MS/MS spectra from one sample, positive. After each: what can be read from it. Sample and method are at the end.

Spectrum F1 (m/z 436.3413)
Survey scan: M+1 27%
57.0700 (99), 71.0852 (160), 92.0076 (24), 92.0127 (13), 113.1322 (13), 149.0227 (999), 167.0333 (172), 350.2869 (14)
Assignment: Assigned ions: 167.0333 C8H7O4+, 149.0227 C8H5O3+, 71.0852 C5H11+. C26H46NO4+; most likely C26H42O4 as [M+NH4]+. No structure assigned. Likely class: Benzene and substituted derivatives. RT 1402 s. Energy setting: 30.
Possible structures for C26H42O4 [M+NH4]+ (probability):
- Dinonyl phthalate, CCCCCCCCCOC(=O)c1ccccc1C(=O)OCCCCCCCCC 0.11
- Octyl decyl phthalate, CCCCCCCCCCOC(=O)c1ccccc1C(=O)OCCCCCCCC 0.05
- 1-O-heptyl 2-O-undecyl benzene-1,2-dicarboxylate, CCCCCCCCCCCOC(=O)c1ccccc1C(=O)OCCCCCCC 0.04
- bis(2-ethylheptyl) benzene-1,2-dicarboxylate, CCCCCC(CC)COC(=O)c1ccccc1C(=O)OCC(CC)CCCCC 0.03
- other 0.77

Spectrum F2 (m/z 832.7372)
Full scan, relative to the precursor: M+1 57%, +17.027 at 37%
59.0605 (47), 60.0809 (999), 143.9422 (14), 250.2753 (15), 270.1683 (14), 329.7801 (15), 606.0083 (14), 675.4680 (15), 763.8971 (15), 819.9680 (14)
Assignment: Ion formula probably C52H98NO6+. RT 1409 s. Energy setting: 30.

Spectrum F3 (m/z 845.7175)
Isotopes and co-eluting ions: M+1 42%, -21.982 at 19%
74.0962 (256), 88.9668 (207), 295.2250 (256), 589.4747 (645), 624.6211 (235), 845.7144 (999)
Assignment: Ion formula probably C51H98NaO7+. This ion alone may not settle the call. RT 1396 s. Energy setting: 30.

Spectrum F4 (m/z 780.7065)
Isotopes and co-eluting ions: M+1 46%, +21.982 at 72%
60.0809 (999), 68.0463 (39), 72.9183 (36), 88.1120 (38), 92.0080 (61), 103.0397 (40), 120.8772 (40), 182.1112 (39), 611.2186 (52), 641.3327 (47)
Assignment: Ion formula probably C48H94NO6+. RT 1414 s. Energy setting: 30.

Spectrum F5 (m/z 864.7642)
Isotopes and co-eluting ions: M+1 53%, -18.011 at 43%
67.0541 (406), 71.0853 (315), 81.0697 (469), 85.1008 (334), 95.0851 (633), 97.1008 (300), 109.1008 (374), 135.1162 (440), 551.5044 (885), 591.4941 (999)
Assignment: Ion formula probably C53H102NO7+. Likely class: Glycerolipids. This scan alone may not settle the call. RT 1398 s. Energy setting: 30.

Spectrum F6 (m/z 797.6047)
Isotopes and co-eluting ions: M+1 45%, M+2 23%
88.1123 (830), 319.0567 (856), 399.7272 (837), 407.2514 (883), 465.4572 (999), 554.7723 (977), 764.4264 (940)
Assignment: Ion formula C48H86KO6+; adduct and structure open. This ion alone may not settle the call. Much of the strong signal is not assigned to this ion. RT 1392 s. Energy setting: 30.

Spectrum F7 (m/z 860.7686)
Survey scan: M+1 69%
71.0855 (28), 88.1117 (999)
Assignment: Ion formula probably C54H102NO6+. RT 1412 s. Energy setting: 30.

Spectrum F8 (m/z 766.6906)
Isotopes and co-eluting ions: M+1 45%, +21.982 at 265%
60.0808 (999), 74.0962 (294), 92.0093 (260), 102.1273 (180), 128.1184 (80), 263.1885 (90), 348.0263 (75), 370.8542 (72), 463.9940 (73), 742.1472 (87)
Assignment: Ion formula probably C47H92NO6+. This scan alone may not settle the call. RT 1392 s. Energy setting: 30.

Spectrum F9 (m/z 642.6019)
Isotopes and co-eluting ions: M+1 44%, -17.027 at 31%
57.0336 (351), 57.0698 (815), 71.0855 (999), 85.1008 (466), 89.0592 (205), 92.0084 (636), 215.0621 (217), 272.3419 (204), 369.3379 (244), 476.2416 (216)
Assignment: Fragments with one fitting formula: 85.1008 C6H13+, 71.0855 C5H11+, 57.0698 C4H9+. RT 1415 s. Energy setting: 30.

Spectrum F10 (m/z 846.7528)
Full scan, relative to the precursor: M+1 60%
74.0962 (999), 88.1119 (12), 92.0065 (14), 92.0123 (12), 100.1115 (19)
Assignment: Ion formula probably C53H100NO6+. RT 1411 s. Energy setting: 30.

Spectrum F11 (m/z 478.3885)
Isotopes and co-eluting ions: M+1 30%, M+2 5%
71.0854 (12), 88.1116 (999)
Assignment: Ion formula probably C29H52NO4+. RT 1404 s. Energy setting: 30.

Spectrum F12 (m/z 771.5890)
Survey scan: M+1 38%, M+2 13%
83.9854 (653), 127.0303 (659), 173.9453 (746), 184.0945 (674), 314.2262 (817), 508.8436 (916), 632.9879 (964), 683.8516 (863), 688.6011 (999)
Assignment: Ion formula C46H84KO6+; adduct and structure open. This ion alone may not settle the call. Much of the strong signal is not assigned to this ion. RT 1394 s. Energy setting: 30.

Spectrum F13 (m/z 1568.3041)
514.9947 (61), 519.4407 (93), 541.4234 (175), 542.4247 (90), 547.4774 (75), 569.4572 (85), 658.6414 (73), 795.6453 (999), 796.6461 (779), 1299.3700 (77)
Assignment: Ion formula C98H176NaO12+; adduct and structure open. This ion alone may not settle the call. Much of the strong signal is not assigned to this ion. RT 1408 s. Energy setting: 30.

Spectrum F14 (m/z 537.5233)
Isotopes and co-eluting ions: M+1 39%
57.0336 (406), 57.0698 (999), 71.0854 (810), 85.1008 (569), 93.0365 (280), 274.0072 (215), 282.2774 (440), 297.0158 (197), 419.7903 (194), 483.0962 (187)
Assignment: Fragments with one fitting formula: 85.1008 C6H13+, 71.0854 C5H11+, 57.0698 C4H9+. Formula candidates: C35H69O3+, score 0.80. The first would be C35H68O3 as [M+H]+. RT 1414 s. Energy setting: 30.

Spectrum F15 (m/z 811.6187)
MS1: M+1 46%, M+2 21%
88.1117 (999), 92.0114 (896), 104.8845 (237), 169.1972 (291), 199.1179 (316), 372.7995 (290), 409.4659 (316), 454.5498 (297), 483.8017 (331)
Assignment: Ion formula C49H88KO6+; adduct and structure open. This ion alone may not settle the call. Much of the strong signal is not assigned to this ion. RT 1410 s. Energy setting: 30.

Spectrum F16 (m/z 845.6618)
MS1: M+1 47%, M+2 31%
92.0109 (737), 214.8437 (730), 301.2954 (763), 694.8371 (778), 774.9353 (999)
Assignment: Ion formula probably C53H90NaO6+. This ion alone may not settle the call. Much of the strong signal is not assigned to this ion. RT 1403 s. Energy setting: 30.

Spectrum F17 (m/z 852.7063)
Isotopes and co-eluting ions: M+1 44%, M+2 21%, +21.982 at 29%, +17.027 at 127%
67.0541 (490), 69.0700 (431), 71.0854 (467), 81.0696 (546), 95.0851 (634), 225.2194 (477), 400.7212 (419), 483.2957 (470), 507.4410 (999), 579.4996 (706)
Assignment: Fragments: 507.4410 C32H59O4+, 95.0851 C7H11+, 81.0696 C6H9+, 71.0854 C5H11+, 69.0700 C5H9+, 67.0541 C5H7+. Ion formula probably C54H94NO6+. RT 1408 s. Energy setting: 30.

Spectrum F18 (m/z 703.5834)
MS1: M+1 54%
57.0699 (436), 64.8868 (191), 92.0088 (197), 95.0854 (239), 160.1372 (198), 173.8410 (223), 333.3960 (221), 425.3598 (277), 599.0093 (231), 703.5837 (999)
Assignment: Ion formula C42H80NaO6+; adduct and structure open. This ion alone may not settle the call. RT 1398 s. Energy setting: 30.

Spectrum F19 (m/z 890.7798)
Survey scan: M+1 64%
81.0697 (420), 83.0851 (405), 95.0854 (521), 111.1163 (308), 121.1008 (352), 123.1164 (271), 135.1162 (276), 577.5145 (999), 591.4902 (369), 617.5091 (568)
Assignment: Assigned ions: 95.0854 C7H11+, 83.0851 C6H11+, 81.0697 C6H9+. Ion formula probably C55H104NO7+. RT 1395 s. Energy setting: 30.

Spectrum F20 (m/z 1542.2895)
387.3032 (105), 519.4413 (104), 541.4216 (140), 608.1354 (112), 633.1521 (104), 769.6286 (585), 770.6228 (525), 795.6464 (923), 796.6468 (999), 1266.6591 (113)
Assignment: Ion formula probably C98H173O12+. This ion alone may not settle the call. Much of the strong signal is not assigned to this ion. RT 1407 s. Energy setting: 30.

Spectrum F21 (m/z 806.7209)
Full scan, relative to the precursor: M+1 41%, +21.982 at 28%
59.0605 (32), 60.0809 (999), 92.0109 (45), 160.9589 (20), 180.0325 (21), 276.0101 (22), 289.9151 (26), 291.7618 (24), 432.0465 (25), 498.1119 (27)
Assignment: Ion formula probably C50H96NO6+. This scan alone may not settle the call. RT 1411 s. Energy setting: 30.

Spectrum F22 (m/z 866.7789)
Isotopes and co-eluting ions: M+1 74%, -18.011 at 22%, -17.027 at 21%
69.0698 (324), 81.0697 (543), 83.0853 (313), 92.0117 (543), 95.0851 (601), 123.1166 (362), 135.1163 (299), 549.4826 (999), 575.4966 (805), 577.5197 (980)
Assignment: Ion formula C53H104NO7+; adduct and structure open. Likely class: Glycerolipids. RT 1391 s. Energy setting: 30.

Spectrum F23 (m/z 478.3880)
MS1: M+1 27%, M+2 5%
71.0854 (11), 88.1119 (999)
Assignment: Ion formula probably C29H52NO4+. RT 1411 s. Energy setting: 30.

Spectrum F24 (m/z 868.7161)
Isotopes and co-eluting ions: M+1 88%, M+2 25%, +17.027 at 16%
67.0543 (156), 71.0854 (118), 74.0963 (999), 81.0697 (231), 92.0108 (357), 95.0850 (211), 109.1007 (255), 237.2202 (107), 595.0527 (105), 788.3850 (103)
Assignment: Fragments with one fitting formula: 109.1007 C8H13+, 81.0697 C6H9+, 74.0963 C4H12N+. RT 1406 s. Energy setting: 30.

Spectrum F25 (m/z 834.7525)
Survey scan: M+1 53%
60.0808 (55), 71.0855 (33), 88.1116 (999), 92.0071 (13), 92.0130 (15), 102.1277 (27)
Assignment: Ion formula probably C52H100NO6+. Likely class: Glycerolipids. RT 1406 s. Energy setting: 30.

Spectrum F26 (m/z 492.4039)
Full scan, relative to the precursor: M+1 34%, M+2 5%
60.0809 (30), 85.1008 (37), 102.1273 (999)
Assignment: Ion formula probably C30H54NO4+. RT 1391 s. Energy setting: 30.

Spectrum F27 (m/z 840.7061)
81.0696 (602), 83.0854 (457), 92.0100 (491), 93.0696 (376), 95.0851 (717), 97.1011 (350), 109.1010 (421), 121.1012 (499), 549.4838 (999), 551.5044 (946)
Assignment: Ion formula C53H94NO6+; adduct and structure open. Likely class: Glycerolipids. The spectrum may be mixed. RT 1399 s. Energy setting: 30.

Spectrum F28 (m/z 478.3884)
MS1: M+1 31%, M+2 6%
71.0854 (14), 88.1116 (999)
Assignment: Ion formula probably C29H52NO4+. RT 1397 s. Energy setting: 30.

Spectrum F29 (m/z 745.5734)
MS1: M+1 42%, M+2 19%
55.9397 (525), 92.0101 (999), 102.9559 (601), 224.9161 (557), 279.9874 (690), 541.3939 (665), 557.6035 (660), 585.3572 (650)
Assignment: Ion formula C44H82KO6+; adduct and structure open. This ion alone may not settle the call. Much of the strong signal is not assigned to this ion. RT 1394 s. Energy setting: 30.

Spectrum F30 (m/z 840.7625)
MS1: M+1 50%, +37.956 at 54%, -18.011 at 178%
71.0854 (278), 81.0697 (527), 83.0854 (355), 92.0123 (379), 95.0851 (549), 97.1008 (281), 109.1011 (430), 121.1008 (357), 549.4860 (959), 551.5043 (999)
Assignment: Ion formula C51H102NO7+; adduct and structure open. Likely class: Glycerolipids. RT 1408 s. Energy setting: 30.

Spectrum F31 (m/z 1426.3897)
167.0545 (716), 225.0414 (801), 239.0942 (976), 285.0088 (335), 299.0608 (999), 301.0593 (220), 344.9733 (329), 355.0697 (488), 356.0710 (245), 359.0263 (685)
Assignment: Reads as siloxane background ion. RT 1392 s. Energy setting: 30.

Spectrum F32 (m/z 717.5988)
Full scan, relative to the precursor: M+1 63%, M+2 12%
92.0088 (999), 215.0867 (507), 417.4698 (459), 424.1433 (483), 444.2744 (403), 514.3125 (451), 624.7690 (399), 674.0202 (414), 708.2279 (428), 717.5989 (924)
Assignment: Ion formula probably C43H82NaO6+. This scan alone may not settle the call. Much of the strong signal is not assigned to this ion. RT 1415 s. Energy setting: 30.

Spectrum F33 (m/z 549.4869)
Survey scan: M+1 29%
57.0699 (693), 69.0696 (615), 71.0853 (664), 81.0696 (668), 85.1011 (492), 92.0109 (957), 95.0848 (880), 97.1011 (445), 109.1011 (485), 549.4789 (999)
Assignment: Fragments with one fitting formula: 95.0848 C7H11+, 81.0696 C6H9+, 57.0699 C4H9+. RT 1392 s. Energy setting: 30.

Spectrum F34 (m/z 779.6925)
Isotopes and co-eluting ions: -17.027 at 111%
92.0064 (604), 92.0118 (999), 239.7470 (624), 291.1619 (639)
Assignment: Ion formula probably C48H92NO6+. What was isolated is the M+1 isotope of that ion. RT 1401 s. Energy setting: 30.

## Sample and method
Sample origin: Mus musculus
Mass spectrometer: Thermo Q Exactive Orbitrap
Time: 96 h
Strain: 3T3-L1
Genotype: wild type
Material: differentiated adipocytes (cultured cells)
Dose: 100 uM
Treatment: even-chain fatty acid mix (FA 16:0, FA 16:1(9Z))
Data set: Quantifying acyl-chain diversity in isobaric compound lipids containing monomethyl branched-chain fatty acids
